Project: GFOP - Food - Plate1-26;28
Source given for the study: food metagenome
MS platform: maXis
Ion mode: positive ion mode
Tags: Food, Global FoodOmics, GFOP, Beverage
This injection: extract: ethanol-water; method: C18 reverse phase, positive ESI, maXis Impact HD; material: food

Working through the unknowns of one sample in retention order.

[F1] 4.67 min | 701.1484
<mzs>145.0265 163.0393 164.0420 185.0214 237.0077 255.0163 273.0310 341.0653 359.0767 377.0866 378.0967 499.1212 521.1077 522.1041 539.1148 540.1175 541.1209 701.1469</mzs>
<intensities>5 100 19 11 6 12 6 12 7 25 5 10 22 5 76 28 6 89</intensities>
<ion>"C7H6NaO2+" "C9H7O3+" "" "C9H6NaO3+" "" "" "" "C18H13O7+" "C18H15O8+" "C18H17O9+" "" "C23H24NaO11+" "C27H21O11+" "" "C25H24NaO12+" "" "" "precursor"</ion>
Result: [M+Na]+ of C34H30O15; best candidate, uncertain: 3,4,5-tricaffeoylquinic acid, O=C(C=Cc1ccc(O)c(O)c1)OC1CC(O)(C(=O)O)CC(OC(=O)C=Cc2ccc(O)c(O)c2)C1OC(=O)C=Cc1ccc(O)c(O)c1.
Possible structures for C34H30O15 [M+Na]+ (probability): 3,4,5-tricaffeoylquinic acid, O=C(C=Cc1ccc(O)c(O)c1)OC1CC(O)(C(=O)O)CC(OC(=O)C=Cc2ccc(O)c(O)c2)C1OC(=O)C=Cc1ccc(O)c(O)c1: 52% | 1,3,5-Tricaffeoylquinic acid, O=C(C=Cc1ccc(O)c(O)c1)OC1CC(OC(=O)C=Cc2ccc(O)c(O)c2)(C(=O)O)CC(OC(=O)C=Cc2ccc(O)c(O)c2)C1O: 11% | O=C(C=Cc1ccc(O)c(O)c1)OC1CC(OC(=O)C=Cc2ccc(O)c(O)c2)(C(=O)O)CC(O)C1OC(=O)C=Cc1ccc(O)c(O)c1: 5% | O=C(C=Cc1ccc(O)c(O)c1)OC1CCC(O)(C(=O)O)C(OC(=O)C=Cc2ccc(O)c(O)c2)C1OC(=O)C=Cc1ccc(O)c(O)c1: 5% | something else: 27%

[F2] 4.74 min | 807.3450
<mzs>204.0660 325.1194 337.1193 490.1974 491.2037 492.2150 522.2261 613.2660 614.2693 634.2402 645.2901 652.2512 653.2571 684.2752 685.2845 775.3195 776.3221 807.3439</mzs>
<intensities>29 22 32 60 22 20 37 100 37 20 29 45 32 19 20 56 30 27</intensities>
<ion>"C11H10NO3+" "C18H17N2O4+" "" "C27H28N3O6+" "" "" "C33H32NO5+" "" "" "C33H36N3O10+" "" "" "" "C34H42N3O12+" "" "C40H47N4O12+" "" "precursor"</ion>
Result: Tentatively C=CC1=C(C)C(Cc2[nH]c(C3c4[nH]c(Cc5[nH]c(C=O)c(C)c5CCOC5OC(CO)C(O)C(O)C5O)c(C)c4C(=O)C3C(=O)OC)c(CCC(=O)O)c2C)NC1=O or a related isomer (C41H50N4O13, [M+H]+).
Possible structures for C41H50N4O13 [M+H]+ (probability): C=CC1=C(C)C(Cc2[nH]c(C3c4[nH]c(Cc5[nH]c(C=O)c(C)c5CCOC5OC(CO)C(O)C(O)C5O)c(C)c4C(=O)C3C(=O)OC)c(CCC(=O)O)c2C)NC1=O: 62% | something else: 38%

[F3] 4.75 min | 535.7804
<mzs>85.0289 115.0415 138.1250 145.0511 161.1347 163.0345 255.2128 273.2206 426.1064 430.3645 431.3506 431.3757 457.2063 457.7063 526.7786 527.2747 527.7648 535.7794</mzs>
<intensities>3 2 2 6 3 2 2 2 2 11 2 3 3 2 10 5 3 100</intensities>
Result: Small ions: 145.0511 C7H5N4+, 85.0289 C4H5O2+.

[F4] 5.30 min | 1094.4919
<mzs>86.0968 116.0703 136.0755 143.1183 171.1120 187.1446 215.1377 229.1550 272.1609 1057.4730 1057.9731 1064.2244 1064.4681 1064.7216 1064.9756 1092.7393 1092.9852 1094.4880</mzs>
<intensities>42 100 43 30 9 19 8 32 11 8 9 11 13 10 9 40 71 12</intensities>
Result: Small ions: 143.1183 C7H15N2O+, 136.0755 C8H10NO+, 116.0703 C5H10NO2+, 86.0968 C5H12N+.

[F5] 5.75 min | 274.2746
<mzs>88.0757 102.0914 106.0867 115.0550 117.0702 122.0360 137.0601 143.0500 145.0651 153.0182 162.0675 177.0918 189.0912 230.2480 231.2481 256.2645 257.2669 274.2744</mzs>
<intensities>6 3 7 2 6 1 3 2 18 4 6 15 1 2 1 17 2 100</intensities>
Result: Composition C16H36NO2+; not identified further.

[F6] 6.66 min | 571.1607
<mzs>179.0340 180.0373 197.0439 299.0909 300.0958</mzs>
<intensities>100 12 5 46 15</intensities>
<ion>"C9H7O4+" "" "C9H9O5+" "C17H15O5+" ""</ion>
Result: Tentative composition C32H27O10+.

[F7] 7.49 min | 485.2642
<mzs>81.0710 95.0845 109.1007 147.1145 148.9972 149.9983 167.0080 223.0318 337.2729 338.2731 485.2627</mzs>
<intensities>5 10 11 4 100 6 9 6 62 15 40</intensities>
<ion>"" "" "C8H13+" "" "C2H7NaO4P+" "" "C2H9NaO5P+" "" "C21H37O3+" "" "precursor"</ion>
Result: Tentatively CCCCCC=CCC=CCCCCCCCC(=O)OCC(O)COP(=O)(O)OCC or a related isomer (C23H43O7P, [M+Na]+). Likely class: Glycerophospholipids.
Possible structures for C23H43O7P [M+Na]+ (probability): CCCCCC=CCC=CCCCCCCCC(=O)OCC(O)COP(=O)(O)OCC: 35% | CCCCCC=CCC=CCCCCCCCC(=O)OCC(O)COP(=O)(OC)OC (in silico): 7% | something else: 58%

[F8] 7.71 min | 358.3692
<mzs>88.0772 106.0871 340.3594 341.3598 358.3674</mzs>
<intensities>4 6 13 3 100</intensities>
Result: Tentative composition C22H48NO2+. This scan alone may not settle the call.

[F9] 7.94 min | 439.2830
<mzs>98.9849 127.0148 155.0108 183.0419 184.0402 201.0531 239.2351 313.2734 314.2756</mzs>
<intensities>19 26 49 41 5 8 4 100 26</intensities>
<ion>"H4O4P+" "C2H8O4P+" "C3H8O5P+" "C5H12O5P+" "" "C5H14O6P+" "" "C19H37O3+" ""</ion>
Result: Tentatively CCCCCCCCCCCCCCCC(=O)OCC(O)COP(=O)(O)OCC or a related isomer (C21H43O7P, [M+H]+). Likely class: Glycerophospholipids.
Possible structures for C21H43O7P [M+H]+ (probability): CCCCCCCCCCCCCCCC(=O)OCC(O)COP(=O)(O)OCC: 69% | CCCCCCCCCCCCCCCC(=O)OCC(O)COP(=O)(OC)OC: 7% | something else: 24%

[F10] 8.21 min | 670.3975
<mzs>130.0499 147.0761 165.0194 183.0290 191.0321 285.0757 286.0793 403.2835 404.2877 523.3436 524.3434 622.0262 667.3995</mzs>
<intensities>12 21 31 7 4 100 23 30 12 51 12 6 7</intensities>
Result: Small ions: 147.0761 C5H11N2O3+, 130.0499 C5H8NO3+.

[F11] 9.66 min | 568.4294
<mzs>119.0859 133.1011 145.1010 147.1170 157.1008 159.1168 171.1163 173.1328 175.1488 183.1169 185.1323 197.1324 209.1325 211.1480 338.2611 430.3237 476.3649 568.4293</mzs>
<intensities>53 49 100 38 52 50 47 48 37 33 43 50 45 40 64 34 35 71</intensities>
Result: Small ions: 173.1328 C13H17+, 171.1163 C13H15+, 159.1168 C12H15+, 157.1008 C12H13+, 147.1170 C11H15+, 145.1010 C11H13+, 133.1011 C10H13+, 119.0859 C9H11+.

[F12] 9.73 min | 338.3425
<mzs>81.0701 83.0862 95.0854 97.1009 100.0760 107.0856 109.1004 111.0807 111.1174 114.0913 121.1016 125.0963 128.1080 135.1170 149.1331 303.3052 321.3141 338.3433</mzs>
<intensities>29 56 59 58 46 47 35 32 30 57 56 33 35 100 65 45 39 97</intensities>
<ion>"C6H9+" "C6H11+" "C7H11+" "C7H13+" "C5H10NO+" "C8H11+" "C8H13+" "C7H11O+" "C8H15+" "C6H12NO+" "C9H13+" "C8H13O+" "" "C10H15+" "C11H17+" "C22H39+" "C22H41O+" "precursor"</ion>
Result: Likely formula C22H43NO ([M+H]+, ion C22H44NO+). Likely class: Fatty Acyls.

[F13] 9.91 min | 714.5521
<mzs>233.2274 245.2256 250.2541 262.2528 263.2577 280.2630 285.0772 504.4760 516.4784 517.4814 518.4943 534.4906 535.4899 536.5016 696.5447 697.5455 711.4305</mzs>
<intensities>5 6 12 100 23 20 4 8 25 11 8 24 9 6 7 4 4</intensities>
<ion>"" "C18H29+" "" "C18H32N+" "" "C18H34NO+" "" "C33H62NO2+" "C34H62NO2+" "" "C34H64NO2+" "" "" "C34H66NO3+" "" "" ""</ion>
Result: Tentatively the lipid HexCer 34:2;O3 (C40H75NO9, [M+H]+).

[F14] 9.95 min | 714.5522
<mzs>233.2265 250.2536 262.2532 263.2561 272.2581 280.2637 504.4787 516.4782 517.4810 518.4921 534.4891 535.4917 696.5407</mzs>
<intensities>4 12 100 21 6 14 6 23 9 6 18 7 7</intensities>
<ion>"C17H29+" "C17H32N+" "C18H32N+" "" "C16H34NO2+" "C18H34NO+" "C33H62NO2+" "C34H62NO2+" "" "C34H64NO2+" "C34H64NO3+" "" "C40H74NO8+"</ion>
Result: Tentatively the lipid HexCer 34:2;O3 (C40H75NO9, [M+H]+).

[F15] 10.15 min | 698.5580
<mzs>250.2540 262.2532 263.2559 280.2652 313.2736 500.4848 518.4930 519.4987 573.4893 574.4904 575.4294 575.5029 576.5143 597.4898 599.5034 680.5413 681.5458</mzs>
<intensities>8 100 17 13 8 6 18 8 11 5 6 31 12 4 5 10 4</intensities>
<ion>"" "C18H32N+" "" "" "C19H37O3+" "" "C34H64NO2+" "" "C37H65O4+" "" "" "C37H67O4+" "" "C39H65O4+" "C39H67O4+" "" ""</ion>
Result: Tentatively the lipid HexCer 34:2;O2 (C40H75NO8, [M+H]+).

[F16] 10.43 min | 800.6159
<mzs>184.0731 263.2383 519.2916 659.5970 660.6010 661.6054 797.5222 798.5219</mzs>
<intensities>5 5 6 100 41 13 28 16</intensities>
<ion>"C5H15NO4P+" "" "" "C43H79O4+" "" "" "" ""</ion>
Result: Composition C45H87NO8P+; not identified further. Likely class: Glycerophospholipids. This scan alone may not settle the call.

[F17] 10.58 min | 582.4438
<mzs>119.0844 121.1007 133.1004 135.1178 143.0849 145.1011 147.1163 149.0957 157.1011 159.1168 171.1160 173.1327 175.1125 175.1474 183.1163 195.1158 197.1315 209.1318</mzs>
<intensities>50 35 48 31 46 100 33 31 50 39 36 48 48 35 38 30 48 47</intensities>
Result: Small ions: 173.1327 C13H17+, 159.1168 C12H15+, 157.1011 C12H13+, 149.0957 C10H13O+, 147.1163 C11H15+, 145.1011 C11H13+, 121.1007 C9H13+.

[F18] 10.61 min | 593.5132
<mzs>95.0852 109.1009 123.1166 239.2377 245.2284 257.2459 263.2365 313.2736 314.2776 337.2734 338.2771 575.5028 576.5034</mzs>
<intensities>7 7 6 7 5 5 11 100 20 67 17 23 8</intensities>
<ion>"C7H11+" "C8H13+" "C9H15+" "C16H31O+" "" "" "C18H31O+" "C19H37O3+" "" "C21H37O3+" "" "C37H67O4+" ""</ion>
Result: Tentative composition C37H69O5+.

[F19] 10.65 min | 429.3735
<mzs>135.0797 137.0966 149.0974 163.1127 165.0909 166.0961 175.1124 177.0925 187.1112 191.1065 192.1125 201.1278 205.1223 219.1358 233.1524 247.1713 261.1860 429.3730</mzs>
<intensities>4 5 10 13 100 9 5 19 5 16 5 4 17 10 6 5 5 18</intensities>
<ion>"C9H11O+" "C9H13O+" "" "" "C10H13O2+" "" "C12H15O+" "" "C13H15O+" "C12H15O2+" "" "C14H17O+" "C13H17O2+" "" "" "" "" "precursor"</ion>
Result: Likely formula C29H48O2 ([M+H]+, ion C29H49O2+). Likely class: Prenol lipids.
Possible structures for C29H48O2 [M+H]+ (probability): C=C(C)CCCC(C)CCCC(C)CCCC1(C)CCc2c(C)c(O)c(C)c(C)c2O1: 30% | C=C(C)C(CCC(C)CCCC(C)C)CCC1(C)CCc2c(C)c(O)c(C)c(C)c2O1: 3% | something else: 67%

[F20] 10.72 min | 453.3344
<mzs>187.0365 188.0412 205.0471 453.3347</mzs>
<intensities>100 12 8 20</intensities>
<ion>"C9H8NaO3+" "" "" "precursor"</ion>
Result: Tentative composition C28H46NaO3+.
Possible structures for C28H46O3 [M+Na]+ (probability): Cc1c(O)cc2c(c1C=O)OC(C)(CCCC(C)CCCC(C)CCCC(C)C)CC2: 11% | Cc1cc(O)c(C=O)c2c1OC(C)(CCCC(C)CCCC(C)CCCC(C)C)CC2: 10% | CC(=O)c1c(O)ccc2c1OC(C)(CCCC(C)CCCC(C)CCCC(C)C)CC2: 6% | CC(=O)c1cc2c(cc1O)OC(C)(CCCC(C)CCCC(C)CCCC(C)C)CC2: 4% | something else: 69%

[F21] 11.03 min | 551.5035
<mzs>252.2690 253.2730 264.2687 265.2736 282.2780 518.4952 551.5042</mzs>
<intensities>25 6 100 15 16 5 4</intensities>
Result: Tentative composition C35H67O4+. This scan alone may not settle the call. Some main peaks are unassigned, so the spectrum may be mixed.

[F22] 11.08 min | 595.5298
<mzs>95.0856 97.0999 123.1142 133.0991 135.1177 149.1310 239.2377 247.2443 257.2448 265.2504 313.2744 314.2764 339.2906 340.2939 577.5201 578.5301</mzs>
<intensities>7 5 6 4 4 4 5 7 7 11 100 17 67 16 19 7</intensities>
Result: Mass differences fit H2O to 577.5201. Small ions: 95.0856 C7H11+.

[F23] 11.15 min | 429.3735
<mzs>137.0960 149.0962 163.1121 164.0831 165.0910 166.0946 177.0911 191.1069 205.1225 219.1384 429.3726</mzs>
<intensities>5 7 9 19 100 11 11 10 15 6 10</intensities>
<ion>"C9H13O+" "C10H13O+" "C11H15O+" "C10H12O2+•" "C10H13O2+" "" "C11H13O2+" "C12H15O2+" "C13H17O2+" "C14H19O2+" "precursor"</ion>
Result: Likely formula C29H48O2 ([M+H]+, ion C29H49O2+).
Possible structures for C29H48O2 [M+H]+ (probability): C=C(C)CCCC(C)CCCC(C)CCCC1(C)CCc2c(C)c(O)c(C)c(C)c2O1: 30% | C=C(C)C(CCC(C)CCCC(C)C)CCC1(C)CCc2c(C)c(O)c(C)c(C)c2O1: 3% | something else: 67%

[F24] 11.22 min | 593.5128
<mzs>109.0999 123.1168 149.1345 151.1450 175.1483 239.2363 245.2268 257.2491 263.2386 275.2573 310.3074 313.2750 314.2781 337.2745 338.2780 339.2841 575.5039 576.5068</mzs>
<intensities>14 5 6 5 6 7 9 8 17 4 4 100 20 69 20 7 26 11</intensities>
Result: Composition C37H69O5+; not identified further.

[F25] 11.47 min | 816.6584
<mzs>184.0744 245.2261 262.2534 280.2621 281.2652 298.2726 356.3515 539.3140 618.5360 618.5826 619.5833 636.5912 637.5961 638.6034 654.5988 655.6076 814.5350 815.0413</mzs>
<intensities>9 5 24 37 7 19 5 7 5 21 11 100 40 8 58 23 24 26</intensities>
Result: Tentatively the lipid HexCer 40:1;O4 (C46H89NO10, [M+H]+).
